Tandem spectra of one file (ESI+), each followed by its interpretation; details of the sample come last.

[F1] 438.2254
moz 86.096, y 11.5, assignment C5H12N+
moz 125.000, y 13.7, assignment C2H6O4P+
moz 184.074, y 100.0, assignment C5H15NO4P+
moz 185.077, y 4.0
Call: C19H37NO8P+; most likely C19H36NO8P as [M+H]+. No structure assigned. Likely class: Glycerophospholipids. Confidence 0.80. Observed at 9.3 min.

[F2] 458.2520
moz 86.097, y 11.4, assignment C5H12N+
moz 125.000, y 10.7, assignment C2H6O4P+
moz 184.073, y 100.0, assignment C5H15NO4P+
moz 185.078, y 5.8
moz 426.226, y 6.8, assignment C18H37NO8P+ (CH4O lost)
Call: Tentative composition C19H41NO9P+. Confidence 0.51. Observed at 9.4 min.

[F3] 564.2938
moz 86.097, y 11.3, assignment C5H12N+
moz 104.107, y 7.8, assignment C5H14NO+
moz 125.000, y 13.5, assignment C2H6O4P+
moz 184.074, y 100.0, assignment C5H15NO4P+
moz 564.295, y 4.5, assignment C26H47NO10P+ precursor
Call: Tentative composition C26H47NO10P+. Confidence 0.63. Observed at 9.4 min.

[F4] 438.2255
moz 86.097, y 10.9, assignment C5H12N+
moz 104.107, y 5.3, assignment C5H14NO+
moz 125.000, y 11.8, assignment C2H6O4P+
moz 184.074, y 100.0, assignment C5H15NO4P+
moz 185.076, y 6.5
Call: C19H37NO8P+; most likely C19H36NO8P as [M+H]+. No structure assigned. Likely class: Glycerophospholipids. Confidence 0.80. Observed at 9.5 min.

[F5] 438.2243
moz 86.097, y 11.1, assignment C5H12N+
moz 98.984, y 4.4, assignment H4O4P+
moz 104.107, y 13.5, assignment C5H14NO+
moz 125.000, y 13.5, assignment C2H6O4P+
moz 184.073, y 100.0, assignment C5H15NO4P+
moz 185.076, y 7.3
moz 438.225, y 4.3, assignment C19H37NO8P+ precursor
Call: C19H37NO8P+; most likely C19H36NO8P as [M+H]+. No structure assigned. Likely class: Glycerophospholipids. Confidence 0.81. Observed at 9.5 min.

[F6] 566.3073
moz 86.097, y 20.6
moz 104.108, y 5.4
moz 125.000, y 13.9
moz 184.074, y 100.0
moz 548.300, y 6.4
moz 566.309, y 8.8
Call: Low-mass fragments fit 86.097 C5H12N+. Candidate ion formulas, none certain: C31H45NNaO7+, score 0.38. Observed at 9.5 min.

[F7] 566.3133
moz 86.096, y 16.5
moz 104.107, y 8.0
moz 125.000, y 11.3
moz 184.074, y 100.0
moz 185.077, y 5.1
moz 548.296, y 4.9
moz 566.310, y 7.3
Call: Low-mass fragments fit 104.107 C5H14NO+, 86.096 C5H12N+. Observed at 9.6 min.

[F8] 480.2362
moz 86.097, y 12.3, assignment C5H12N+
moz 125.000, y 12.7, assignment C2H6O4P+
moz 184.074, y 100.0, assignment C5H15NO4P+
moz 185.077, y 5.4
Call: Tentative composition C21H39NO9P+. Likely class: Glycerophospholipids. Confidence 0.86. Observed at 9.6 min.

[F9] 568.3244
moz 86.097, y 13.3, assignment C5H12N+
moz 104.108, y 4.1, assignment C5H14NO+
moz 125.000, y 13.1, assignment C2H6O4P+
moz 184.074, y 100.0, assignment C5H15NO4P+
moz 185.077, y 6.9
Call: A weak lead: PC 18:1;O2, C26H50NO10P, [M+H]+. Confidence 0.89. Observed at 9.9 min.

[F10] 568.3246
moz 86.096, y 11.0, assignment C5H12N+
moz 125.000, y 11.4, assignment C2H6O4P+
moz 184.074, y 100.0, assignment C5H15NO4P+
moz 185.077, y 5.5
Call: A weak lead: PC 18:1;O2, C26H50NO10P, [M+H]+. Confidence 0.89. Observed at 9.9 min.

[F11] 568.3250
moz 86.097, y 13.3, assignment C5H12N+
moz 125.000, y 13.5, assignment C2H6O4P+
moz 184.074, y 100.0, assignment C5H15NO4P+
moz 185.077, y 5.6
moz 568.324, y 4.4, assignment C26H51NO10P+ precursor
Call: A weak lead: PC 18:1;O2, C26H50NO10P, [M+H]+. Confidence 0.89. Observed at 9.9 min.

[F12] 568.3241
moz 86.096, y 12.9, assignment C5H12N+
moz 125.000, y 13.2, assignment C2H6O4P+
moz 184.074, y 100.0, assignment C5H15NO4P+
moz 185.077, y 5.3
Call: A weak lead: PC 18:1;O2, C26H50NO10P, [M+H]+. Confidence 0.89. Observed at 9.9 min.

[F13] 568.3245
moz 86.097, y 12.3, assignment C5H12N+
moz 125.000, y 11.8, assignment C2H6O4P+
moz 184.074, y 100.0, assignment C5H15NO4P+
moz 185.077, y 5.9
Call: A weak lead: PC 18:1;O2, C26H50NO10P, [M+H]+. Confidence 0.89. Observed at 10.0 min.

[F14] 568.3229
moz 86.096, y 13.7, assignment C5H12N+
moz 125.000, y 14.8, assignment C2H6O4P+
moz 184.074, y 100.0, assignment C5H15NO4P+
moz 185.077, y 7.7
Call: A weak lead: PC 18:1;O2, C26H50NO10P, [M+H]+. Confidence 0.89. Observed at 10.0 min.

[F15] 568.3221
moz 86.096, y 15.3, assignment C5H12N+
moz 104.107, y 6.8, assignment C5H14NO+
moz 125.000, y 15.8, assignment C2H6O4P+
moz 184.074, y 100.0, assignment C5H15NO4P+
moz 185.076, y 5.8
moz 568.323, y 4.6, assignment C26H51NO10P+ precursor
Call: A weak lead: PC 18:1;O2, C26H50NO10P, [M+H]+. Confidence 0.89. Observed at 10.1 min.

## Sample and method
Species: Pseudo-nitzschia multistriata
Instrument: Bruker Daltonics maXis series
Sample metadata: medium: artificial sea water; material: cell pellet endo-metabolites
Title: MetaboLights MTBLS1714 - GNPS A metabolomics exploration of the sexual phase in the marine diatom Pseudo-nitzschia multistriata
